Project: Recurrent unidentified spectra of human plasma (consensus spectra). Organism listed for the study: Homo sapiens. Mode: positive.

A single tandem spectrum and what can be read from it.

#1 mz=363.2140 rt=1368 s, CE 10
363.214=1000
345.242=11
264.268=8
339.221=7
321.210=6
Best ion formula, uncertain: C19H32NaO5+. Another ion of the same compound would help confirm this.
